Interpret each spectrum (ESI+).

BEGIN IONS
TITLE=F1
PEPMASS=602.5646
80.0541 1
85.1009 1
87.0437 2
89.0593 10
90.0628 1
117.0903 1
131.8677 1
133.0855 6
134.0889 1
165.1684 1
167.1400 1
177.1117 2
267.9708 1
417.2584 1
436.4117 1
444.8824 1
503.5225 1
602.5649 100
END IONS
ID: Fragments with one fitting formula: 117.0903 C6H13O2+, 89.0593 C4H9O2+, 87.0437 C4H7O2+, 85.1009 C6H13+. The spectrum may be mixed. It comes off at 11.9 min. Energy setting: 35.

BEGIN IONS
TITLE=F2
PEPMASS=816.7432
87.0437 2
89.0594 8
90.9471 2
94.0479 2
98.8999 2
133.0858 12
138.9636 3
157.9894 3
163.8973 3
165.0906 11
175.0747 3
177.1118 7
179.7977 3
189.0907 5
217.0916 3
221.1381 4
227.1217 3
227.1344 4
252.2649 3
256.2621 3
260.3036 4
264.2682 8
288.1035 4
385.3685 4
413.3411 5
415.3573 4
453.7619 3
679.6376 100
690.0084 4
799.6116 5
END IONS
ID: Tentative composition C52H98NO5+. Another ion of the same compound would help confirm this. Some main peaks are unassigned, so the spectrum may be mixed. The spectrum may be mixed. It comes off at 12.0 min. Energy setting: 35.

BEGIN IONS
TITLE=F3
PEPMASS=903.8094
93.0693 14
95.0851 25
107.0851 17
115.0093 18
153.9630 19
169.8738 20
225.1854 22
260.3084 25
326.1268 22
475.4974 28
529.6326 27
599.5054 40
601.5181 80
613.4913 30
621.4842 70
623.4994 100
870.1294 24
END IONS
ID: Tentative composition C56H107N2O6+. Another ion of the same compound would help confirm this. The spectrum may be mixed. It comes off at 12.0 min. Energy setting: 35.
Annotated peaks: m/z 93.0693 C7H9+ | m/z 95.0851 C7H11+ | m/z 107.0851 C8H11+ | m/z 475.4974 C32H63N2+ | m/z 601.5181 C39H69O4+ | m/z 621.4842 C36H65N2O6+ | m/z 623.4994 C36H67N2O6+

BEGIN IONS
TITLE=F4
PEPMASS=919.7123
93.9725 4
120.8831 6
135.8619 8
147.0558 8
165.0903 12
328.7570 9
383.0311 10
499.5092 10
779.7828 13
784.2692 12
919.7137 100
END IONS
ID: The ion is C57H100KO6+. Another ion of the same compound would help confirm this. It comes off at 12.0 min. Energy setting: 35.

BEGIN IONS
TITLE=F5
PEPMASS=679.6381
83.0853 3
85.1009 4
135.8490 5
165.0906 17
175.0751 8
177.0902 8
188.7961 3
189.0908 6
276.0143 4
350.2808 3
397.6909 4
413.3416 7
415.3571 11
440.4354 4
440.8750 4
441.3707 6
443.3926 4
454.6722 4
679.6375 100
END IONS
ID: Candidate ion formulas, none certain: C47H83O2+, score 0.88. If right, neutral C47H82O2, [M+H]+. Under C47H83O2+: main product ions: 441.3707 C30H49O2+, 415.3571 C28H47O2+, 413.3416 C28H45O2+, 189.0908 C12H13O2+, 177.0902 C11H13O2+, 175.0751 C11H11O2+, 165.0906 C10H13O2+, 85.1009 C6H13+, 83.0853 C6H11+. It comes off at 12.0 min. Energy setting: 35.

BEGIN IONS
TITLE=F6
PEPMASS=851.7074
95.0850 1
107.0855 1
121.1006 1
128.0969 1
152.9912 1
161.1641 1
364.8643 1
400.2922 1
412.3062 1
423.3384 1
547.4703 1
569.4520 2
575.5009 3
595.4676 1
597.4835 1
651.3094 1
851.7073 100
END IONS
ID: Tentative composition C53H96NaO6+. It comes off at 12.0 min. Energy setting: 35.
Annotated peaks: m/z 95.0850 C7H11+ | m/z 107.0855 C8H11+ | m/z 121.1006 C9H13+ | m/z 400.2922 C24H41NaO3+• | m/z 547.4703 C35H63O4+ | m/z 569.4520 C35H62NaO4+ | m/z 595.4676 C37H64NaO4+ | m/z 597.4835 C37H66NaO4+ | m/z 851.7073 C53H96NaO6+ precursor

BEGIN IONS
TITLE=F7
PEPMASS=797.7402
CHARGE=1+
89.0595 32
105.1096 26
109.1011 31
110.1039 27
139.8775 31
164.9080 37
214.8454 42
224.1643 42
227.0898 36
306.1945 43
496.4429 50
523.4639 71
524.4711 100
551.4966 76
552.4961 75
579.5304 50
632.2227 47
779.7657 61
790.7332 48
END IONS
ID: The ion is C49H98NO6+. What was isolated is the M+1 isotope of that ion. It comes off at 11.9 min. Energy setting: 35.

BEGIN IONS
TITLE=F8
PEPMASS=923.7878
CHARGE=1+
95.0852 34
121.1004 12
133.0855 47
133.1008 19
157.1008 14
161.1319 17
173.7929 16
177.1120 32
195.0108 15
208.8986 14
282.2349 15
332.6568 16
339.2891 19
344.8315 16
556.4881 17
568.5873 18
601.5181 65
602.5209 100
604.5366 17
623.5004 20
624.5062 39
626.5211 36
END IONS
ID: The ion is C59H104NO6+. What was isolated is the M+1 isotope of that ion. The spectrum may be mixed. It comes off at 11.9 min. Energy setting: 35.

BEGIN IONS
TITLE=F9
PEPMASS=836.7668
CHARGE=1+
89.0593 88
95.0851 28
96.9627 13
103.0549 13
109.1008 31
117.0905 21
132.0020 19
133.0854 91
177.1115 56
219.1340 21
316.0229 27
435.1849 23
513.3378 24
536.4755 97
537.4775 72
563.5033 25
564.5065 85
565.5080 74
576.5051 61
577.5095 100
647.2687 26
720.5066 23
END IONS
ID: The ion is C52H102NO6+. A better scan would help confirm this. It comes off at 12.0 min. Energy setting: 35.

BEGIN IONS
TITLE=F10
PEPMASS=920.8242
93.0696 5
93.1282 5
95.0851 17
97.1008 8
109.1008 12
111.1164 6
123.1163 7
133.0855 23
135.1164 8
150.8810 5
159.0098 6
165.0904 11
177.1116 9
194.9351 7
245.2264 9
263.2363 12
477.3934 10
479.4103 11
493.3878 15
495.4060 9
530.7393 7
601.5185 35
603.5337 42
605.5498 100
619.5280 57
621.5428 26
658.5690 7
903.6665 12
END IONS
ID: Tentative composition C57H110NO7+. The spectrum may be mixed. It comes off at 11.9 min. Energy setting: 35.
Annotated peaks: m/z 93.0696 C7H9+ | m/z 95.0851 C7H11+ | m/z 97.1008 C7H13+ | m/z 109.1008 C8H13+ | m/z 111.1164 C8H15+ | m/z 123.1163 C9H15+ | m/z 135.1164 C10H15+ | m/z 165.0904 C10H13O2+ | m/z 245.2264 C18H29+ | m/z 263.2363 C18H31O+ | m/z 477.3934 C30H53O4+ | m/z 479.4103 C33H53NO+• | m/z 493.3878 C30H53O5+ | m/z 603.5337 C39H71O4+ | m/z 605.5498 C39H73O4+ | m/z 619.5280 C39H71O5+ | m/z 621.5428 C39H73O5+

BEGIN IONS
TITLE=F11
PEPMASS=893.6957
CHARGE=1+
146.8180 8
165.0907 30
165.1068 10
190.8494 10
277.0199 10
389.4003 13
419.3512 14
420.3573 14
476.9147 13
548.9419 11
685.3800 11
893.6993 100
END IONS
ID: Tentative composition C55H98KO6+. Another ion of the same compound would help confirm this. It comes off at 12.0 min. Energy setting: 35.

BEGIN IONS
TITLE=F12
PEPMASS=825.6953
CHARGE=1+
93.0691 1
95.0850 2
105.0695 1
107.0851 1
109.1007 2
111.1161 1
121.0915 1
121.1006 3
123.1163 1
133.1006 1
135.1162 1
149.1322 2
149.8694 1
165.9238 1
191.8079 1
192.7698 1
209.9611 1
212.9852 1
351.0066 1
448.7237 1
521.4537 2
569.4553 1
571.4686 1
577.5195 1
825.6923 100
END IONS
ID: Tentative composition C53H93O6+. It comes off at 11.9 min. Energy setting: 35.
Annotated peaks: m/z 93.0691 C7H9+ | m/z 95.0850 C7H11+ | m/z 105.0695 C8H9+ | m/z 107.0851 C8H11+ | m/z 109.1007 C8H13+ | m/z 111.1161 C8H15+ | m/z 121.1006 C9H13+ | m/z 123.1163 C9H15+ | m/z 135.1162 C10H15+ | m/z 149.1322 C11H17+ | m/z 521.4537 C33H61O4+ | m/z 569.4553 C37H61O4+ | m/z 571.4686 C37H63O4+ | m/z 577.5195 C37H69O4+ | m/z 825.6923 C53H93O6+ precursor

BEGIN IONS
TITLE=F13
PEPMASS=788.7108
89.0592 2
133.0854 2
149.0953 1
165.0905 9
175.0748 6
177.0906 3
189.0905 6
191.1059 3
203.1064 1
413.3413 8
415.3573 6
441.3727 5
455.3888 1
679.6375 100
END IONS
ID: Likely formula C50H90O5 ([M+NH4]+, ion C50H94NO5+). Class: Prenol lipids. It comes off at 12.0 min. Energy setting: 35.
Annotated peaks: m/z 165.0905 C10H13O2+ | m/z 175.0748 C11H11O2+ | m/z 189.0905 C12H13O2+ | m/z 413.3413 C28H45O2+ | m/z 415.3573 C28H47O2+ | m/z 679.6375 C47H83O2+

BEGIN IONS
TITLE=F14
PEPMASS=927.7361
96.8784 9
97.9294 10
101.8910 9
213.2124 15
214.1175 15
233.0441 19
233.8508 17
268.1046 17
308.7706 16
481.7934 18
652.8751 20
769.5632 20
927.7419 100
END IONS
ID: The ion is C59H100NaO6+. A better scan would help confirm this. It comes off at 11.9 min. Energy setting: 35.

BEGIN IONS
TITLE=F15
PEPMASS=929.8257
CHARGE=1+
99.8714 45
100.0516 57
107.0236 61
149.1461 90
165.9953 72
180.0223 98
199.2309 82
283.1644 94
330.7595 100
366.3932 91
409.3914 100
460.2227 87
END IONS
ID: Tentative composition C58H109N2O6+. Another ion of the same compound would help confirm this. It comes off at 12.0 min. Energy setting: 35.

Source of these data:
Organism or sample type: Homo sapiens
MS platform: Obitrap ID-X Tribrid
Clinical group: deceased body donor
Time: 219 days post-mortem
Material: tibial bone
Method: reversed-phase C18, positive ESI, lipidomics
Decomposition stage: Skeletonised
Title: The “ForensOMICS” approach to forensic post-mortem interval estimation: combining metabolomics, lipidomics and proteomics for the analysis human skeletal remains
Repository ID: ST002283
